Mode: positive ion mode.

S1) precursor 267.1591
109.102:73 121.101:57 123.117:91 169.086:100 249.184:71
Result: Ion C15H23O4+, likely [M+H]+ of C15H22O4; structure open. The spectrum may be mixed. Eluted at 1.4 min. CE 30.
Peak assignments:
109.102 C8H13+
121.101 C9H13+
123.117 C9H15+
169.086 C9H13O3+ (C6H10O lost)

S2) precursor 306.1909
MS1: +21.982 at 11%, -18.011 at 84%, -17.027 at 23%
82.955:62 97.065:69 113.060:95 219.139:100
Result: Tentative composition C14H28NO6+. A better scan would help confirm this. Eluted at 1.4 min. CE 30.
Peak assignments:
97.065 C6H9O+
113.060 C6H9O2+

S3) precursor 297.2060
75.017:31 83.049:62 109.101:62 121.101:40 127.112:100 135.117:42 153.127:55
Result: Tentative composition C17H29O4+. The spectrum may be mixed. Eluted at 1.4 min. CE 30.
Peak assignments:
83.049 C5H7O+
109.101 C8H13+
121.101 C9H13+
127.112 C8H15O+
135.117 C10H15+
153.127 C10H17O+

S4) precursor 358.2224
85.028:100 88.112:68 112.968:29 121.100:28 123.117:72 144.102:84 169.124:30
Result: Tentative composition C18H32NO6+. The spectrum may be mixed. Eluted at 1.4 min. CE 30.
Peak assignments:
85.028 C4H5O2+
88.112 C5H14N+
123.117 C9H15+
144.102 C7H14NO2+

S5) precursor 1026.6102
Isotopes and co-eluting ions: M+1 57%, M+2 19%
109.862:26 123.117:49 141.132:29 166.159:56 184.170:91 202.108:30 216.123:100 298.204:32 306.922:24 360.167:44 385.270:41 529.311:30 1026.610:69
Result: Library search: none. No formula scored well. By mass alone: 166.159 C11H20N+, 123.117 C9H15+. Eluted at 1.4 min. CE 30.

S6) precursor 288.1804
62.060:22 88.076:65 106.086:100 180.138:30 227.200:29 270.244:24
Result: Ion C14H26NO5+, likely [M+H]+ of C14H25NO5; structure open. A better scan would help confirm this. The spectrum may be mixed. Eluted at 1.4 min. CE 30.
Ranked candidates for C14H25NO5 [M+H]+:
O=C(O)CC1(CC(=O)N(CCO)CCO)CCCCC1, p=0.28
something else, p=0.72
Peak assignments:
62.060 C2H8NO+
88.076 C4H10NO+
106.086 C4H12NO2+
180.138 C11H18NO+

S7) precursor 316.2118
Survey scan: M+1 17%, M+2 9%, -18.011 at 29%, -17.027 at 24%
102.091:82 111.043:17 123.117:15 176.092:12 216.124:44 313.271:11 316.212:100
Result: Tentatively COC(=O)CCC(=O)OCCN1C(C)(C)CC(O)CC1(C)C (C16H29NO5, [M+H]+). Class: Fatty Acyls. Eluted at 1.4 min. CE 30.
Ranked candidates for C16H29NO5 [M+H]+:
COC(=O)CCC(=O)OCCN1C(C)(C)CC(O)CC1(C)C, p=0.59
C=C(CC(=O)OC)OOCCN1C(C)(C)CC(O)CC1(C)C, p=0.07
COC(=O)CCC(=O)OCCN1C(C)(C)CCC(O)C1(C)C, p=0.05
something else, p=0.29
Peak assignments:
102.091 C5H12NO+
111.043 C6H7O2+
123.117 C9H15+
176.092 C7H14NO4+
216.124 C10H18NO4+
316.212 C16H30NO5+ (precursor)

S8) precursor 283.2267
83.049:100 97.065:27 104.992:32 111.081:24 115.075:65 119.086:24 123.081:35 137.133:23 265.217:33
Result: Tentative composition C17H31O3+. The spectrum may be mixed. Eluted at 1.4 min. CE 30.
Peak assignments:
83.049 C5H7O+
97.065 C6H9O+
111.081 C7H11O+
115.075 C6H11O2+
119.086 C9H11+
123.081 C8H11O+
137.133 C10H17+

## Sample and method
Sample origin: Caenorhabditis elegans
MS platform: Thermo Orbitrap ID-X Tribrid
Study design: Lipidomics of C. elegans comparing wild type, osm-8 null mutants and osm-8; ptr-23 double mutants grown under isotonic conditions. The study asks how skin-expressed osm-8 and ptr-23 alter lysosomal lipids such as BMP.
Method: positive mode lipidomics, C18
Medium: NGM plates with OP50, 51 mM NaCl
Genotype: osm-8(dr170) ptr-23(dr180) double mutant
Time: day 1 adult
Material: whole worms (day 1 adults)
Title: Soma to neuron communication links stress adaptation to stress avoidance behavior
